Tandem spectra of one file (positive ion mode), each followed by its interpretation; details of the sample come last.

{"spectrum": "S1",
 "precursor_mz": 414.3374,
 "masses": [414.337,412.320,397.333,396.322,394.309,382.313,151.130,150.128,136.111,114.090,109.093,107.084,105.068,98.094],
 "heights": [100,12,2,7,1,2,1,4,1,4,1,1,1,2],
 "assignment": ["precursor","","","C27H42NO+","","C26H40NO+","","C10H16N+","C9H14N+","C6H12NO+","","C8H11+","C8H9+",""]}
Interpretation: Ion C27H44NO2+, likely [M+H]+ of C27H43NO2; structure open. Eluted at 14.0 min.

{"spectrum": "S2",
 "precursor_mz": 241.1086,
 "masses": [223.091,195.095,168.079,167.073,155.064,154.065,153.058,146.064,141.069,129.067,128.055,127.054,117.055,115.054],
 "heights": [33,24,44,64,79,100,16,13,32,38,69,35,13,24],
 "assignment": ["","","C12H10N+","","","C11H8N+","","","C11H9+","","","C10H7+","","C9H7+"]}
Interpretation: Ion formula probably C13H13N4O+. Eluted at 13.7 min.

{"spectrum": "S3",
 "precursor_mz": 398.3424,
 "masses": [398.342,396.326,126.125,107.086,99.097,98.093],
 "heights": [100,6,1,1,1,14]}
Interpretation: Ion formula C27H44NO+; adduct and structure open. This scan alone may not settle the call. Eluted at 14.0 min.

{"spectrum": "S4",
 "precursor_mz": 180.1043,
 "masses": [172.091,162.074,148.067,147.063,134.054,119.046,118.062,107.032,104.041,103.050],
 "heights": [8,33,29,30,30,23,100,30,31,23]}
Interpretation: Ion formula probably C10H14NO2+. This scan alone may not settle the call. Some main peaks are unassigned, so the spectrum may be mixed. Eluted at 13.0 min.

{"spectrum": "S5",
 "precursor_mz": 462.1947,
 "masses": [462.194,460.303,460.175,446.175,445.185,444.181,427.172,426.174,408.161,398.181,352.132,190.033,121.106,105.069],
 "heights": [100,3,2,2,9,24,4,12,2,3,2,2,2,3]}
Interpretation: Precursor loses H2O to 444.181, 2 H2O to 426.174. Formula: undetermined. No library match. Eluted at 14.0 min.

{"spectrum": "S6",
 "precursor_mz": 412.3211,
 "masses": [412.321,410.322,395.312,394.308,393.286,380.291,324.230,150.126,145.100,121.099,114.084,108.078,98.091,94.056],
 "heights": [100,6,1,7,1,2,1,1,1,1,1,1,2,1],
 "assignment": ["precursor","","","C27H40NO+","","C26H38NO+","C22H30NO+","C10H16N+","C11H13+","C9H13+","","","",""]}
Interpretation: Ion formula probably C27H42NO2+. Eluted at 13.8 min.

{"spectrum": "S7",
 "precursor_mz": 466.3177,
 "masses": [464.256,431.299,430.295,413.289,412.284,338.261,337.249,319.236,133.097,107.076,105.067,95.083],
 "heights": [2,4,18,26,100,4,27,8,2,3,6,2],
 "assignment": ["","","C26H40NO4+","","C26H38NO3+","","C24H33O+","","","","",""]}
Interpretation: [M+H]+ of C26H43NO6; best candidate, uncertain: glycocholic acid, CC(CCC(=O)NCC(=O)O)C1CCC2C3C(O)CC4CC(O)CCC4(C)C3CC(O)C12C. Likely class: Steroids and steroid derivatives. Eluted at 14.3 min.
Candidates for C26H43NO6 [M+H]+, with the chance of each: glycocholic acid, CC(CCC(=O)NCC(=O)O)C1CCC2C3C(O)CC4CC(O)CCC4(C)C3CC(O)C12C: 0.57; CC(CCC(=O)NCC(=O)O)C1CCC2C3(O)CCC4CC(O)CCC4(C)C3CC(O)C12C: 0.12; none of these: 0.31

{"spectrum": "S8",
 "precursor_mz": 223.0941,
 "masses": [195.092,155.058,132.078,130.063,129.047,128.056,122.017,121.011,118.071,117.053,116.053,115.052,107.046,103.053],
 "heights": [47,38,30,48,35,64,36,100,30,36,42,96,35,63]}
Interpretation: By mass alone: 117.053 C5H9O3+. Formula: undetermined. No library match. Eluted at 13.7 min.

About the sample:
Sample origin: Bacteria (unidentified marine isolate)
MS platform: micrOTOF-Q II
Sample metadata: material: bacterial culture extract; method: C18 reverse phase, ESI positive, micrOTOF-Q II; extract: ethyl acetate; medium: A1 liquid medium; insecticidal activity class: C
Study: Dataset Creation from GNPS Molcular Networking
Keywords: Marine, Bacteria
Accession: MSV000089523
